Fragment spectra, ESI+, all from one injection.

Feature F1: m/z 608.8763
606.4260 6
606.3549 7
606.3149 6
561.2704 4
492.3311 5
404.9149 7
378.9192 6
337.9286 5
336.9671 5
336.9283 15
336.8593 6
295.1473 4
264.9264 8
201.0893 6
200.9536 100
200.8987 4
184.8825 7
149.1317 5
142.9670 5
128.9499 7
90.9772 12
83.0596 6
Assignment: Reads as inorganic or metal-containing ion. It comes off at 6.8 min.

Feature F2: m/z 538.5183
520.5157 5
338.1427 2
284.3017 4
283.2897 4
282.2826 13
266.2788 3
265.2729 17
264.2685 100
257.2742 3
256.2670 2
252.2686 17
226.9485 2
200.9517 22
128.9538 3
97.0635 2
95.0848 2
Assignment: Tentatively the lipid Cer 34:1;O2 (C34H67NO3, [M+H]+). A better scan would help confirm this. It comes off at 6.8 min.
Assigned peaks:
264.2685 = C18H34N+
252.2686 = C17H34N+

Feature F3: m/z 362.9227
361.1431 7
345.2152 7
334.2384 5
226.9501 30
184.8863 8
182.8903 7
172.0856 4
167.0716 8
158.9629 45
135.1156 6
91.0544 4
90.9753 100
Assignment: Reads as inorganic or metal-containing ion. It comes off at 6.8 min.

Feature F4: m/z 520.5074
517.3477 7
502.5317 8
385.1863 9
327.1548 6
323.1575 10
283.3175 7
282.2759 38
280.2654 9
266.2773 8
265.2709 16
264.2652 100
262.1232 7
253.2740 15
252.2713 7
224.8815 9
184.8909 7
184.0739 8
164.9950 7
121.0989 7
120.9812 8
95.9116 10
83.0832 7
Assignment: The ion is C34H66NO2+. Much of the strong signal is not assigned to this ion. It comes off at 6.8 min.

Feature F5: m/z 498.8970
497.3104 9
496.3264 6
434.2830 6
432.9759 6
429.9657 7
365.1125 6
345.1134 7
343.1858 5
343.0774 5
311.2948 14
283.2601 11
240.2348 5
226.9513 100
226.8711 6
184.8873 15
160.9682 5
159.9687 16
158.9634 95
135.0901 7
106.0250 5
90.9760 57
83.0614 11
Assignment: Reads as inorganic or metal-containing ion. It comes off at 6.9 min.

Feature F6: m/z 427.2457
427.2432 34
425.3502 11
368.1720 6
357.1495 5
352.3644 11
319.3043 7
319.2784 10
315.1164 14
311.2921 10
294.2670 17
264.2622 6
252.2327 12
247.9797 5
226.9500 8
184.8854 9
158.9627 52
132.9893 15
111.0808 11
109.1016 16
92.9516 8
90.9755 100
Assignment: Tentative composition C24H36NaO5+. A better scan would help confirm this. Much of the strong signal is not assigned to this ion. It comes off at 6.9 min.

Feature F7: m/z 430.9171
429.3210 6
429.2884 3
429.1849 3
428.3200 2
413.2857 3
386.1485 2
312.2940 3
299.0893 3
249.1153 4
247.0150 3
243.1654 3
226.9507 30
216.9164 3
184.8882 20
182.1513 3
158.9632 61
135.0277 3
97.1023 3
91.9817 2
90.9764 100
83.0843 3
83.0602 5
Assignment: Probably not a sample metabolite as such: salt cluster ion, C6H6O12Na7+. It comes off at 6.9 min.

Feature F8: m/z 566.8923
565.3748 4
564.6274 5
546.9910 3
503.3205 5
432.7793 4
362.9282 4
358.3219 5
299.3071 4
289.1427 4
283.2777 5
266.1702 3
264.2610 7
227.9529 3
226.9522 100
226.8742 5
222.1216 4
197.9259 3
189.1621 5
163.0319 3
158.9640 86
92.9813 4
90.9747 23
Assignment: Reads as inorganic or metal-containing ion. It comes off at 6.9 min.

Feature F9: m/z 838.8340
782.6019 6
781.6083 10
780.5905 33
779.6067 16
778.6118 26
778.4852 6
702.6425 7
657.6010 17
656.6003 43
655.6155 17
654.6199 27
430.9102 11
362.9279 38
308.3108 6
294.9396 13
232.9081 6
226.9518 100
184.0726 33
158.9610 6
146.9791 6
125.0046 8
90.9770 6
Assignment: Probably not a sample metabolite as such: salt cluster ion, C12H8O20F6Na11+. A better scan would help confirm this. It comes off at 6.9 min.

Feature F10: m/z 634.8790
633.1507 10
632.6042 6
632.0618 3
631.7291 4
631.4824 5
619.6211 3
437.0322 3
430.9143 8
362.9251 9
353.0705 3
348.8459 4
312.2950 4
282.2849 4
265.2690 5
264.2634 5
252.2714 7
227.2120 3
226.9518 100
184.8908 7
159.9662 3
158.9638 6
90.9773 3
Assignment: Reads as inorganic or metal-containing ion. A better scan would help confirm this. It comes off at 6.9 min.

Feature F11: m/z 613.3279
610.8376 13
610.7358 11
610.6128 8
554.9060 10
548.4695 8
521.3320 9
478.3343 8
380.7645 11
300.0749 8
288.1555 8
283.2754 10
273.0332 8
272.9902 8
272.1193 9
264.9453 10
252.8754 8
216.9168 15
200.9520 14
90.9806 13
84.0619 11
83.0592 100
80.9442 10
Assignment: Tentative composition C34H37N12+. A better scan would help confirm this. It comes off at 6.9 min.

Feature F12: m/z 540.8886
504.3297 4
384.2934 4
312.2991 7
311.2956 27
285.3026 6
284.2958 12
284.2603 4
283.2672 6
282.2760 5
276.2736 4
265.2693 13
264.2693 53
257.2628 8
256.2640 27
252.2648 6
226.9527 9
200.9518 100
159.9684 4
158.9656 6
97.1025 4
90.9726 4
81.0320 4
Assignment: Reads as inorganic or metal-containing ion. A better scan would help confirm this. It comes off at 7.0 min.

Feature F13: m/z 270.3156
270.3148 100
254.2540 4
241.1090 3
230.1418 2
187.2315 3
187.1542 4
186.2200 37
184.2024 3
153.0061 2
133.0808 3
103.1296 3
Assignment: The ion is C18H40N+. A better scan would help confirm this. It comes off at 7.0 min.

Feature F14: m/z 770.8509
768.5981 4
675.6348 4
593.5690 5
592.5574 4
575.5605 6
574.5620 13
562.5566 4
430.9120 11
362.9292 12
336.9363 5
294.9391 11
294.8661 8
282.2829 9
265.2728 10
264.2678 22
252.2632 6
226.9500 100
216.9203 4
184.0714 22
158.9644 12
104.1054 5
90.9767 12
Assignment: Probably not a sample metabolite as such: salt cluster ion, C11H7O18F6Na10+. A better scan would help confirm this. It comes off at 7.0 min.

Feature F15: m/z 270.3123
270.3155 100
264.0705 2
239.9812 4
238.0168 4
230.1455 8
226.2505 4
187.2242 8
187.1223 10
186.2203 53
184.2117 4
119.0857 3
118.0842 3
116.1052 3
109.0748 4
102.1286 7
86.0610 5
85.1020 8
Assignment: No confident formula. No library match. It comes off at 7.0 min.

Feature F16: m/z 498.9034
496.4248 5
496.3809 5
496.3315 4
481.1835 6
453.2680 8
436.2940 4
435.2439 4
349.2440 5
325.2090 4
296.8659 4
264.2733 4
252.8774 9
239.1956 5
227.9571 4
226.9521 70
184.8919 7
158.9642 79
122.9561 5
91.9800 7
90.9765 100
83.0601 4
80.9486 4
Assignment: Reads as inorganic or metal-containing ion. It comes off at 7.0 min.

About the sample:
Source: Cutibacterium acnes
Instrument: maXis
Study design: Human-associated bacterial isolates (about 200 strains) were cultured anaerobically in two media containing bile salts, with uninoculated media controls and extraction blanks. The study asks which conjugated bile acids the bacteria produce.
Sample: extract: methanol; method: polar C18 reverse phase, positive ESI, maXis Q-ToF; material: bacterial culture; strain: Propionibacterium acnes HL110PA4; time: 72 h anaerobic incubation; medium: fecal culture medium with bile salts
Study: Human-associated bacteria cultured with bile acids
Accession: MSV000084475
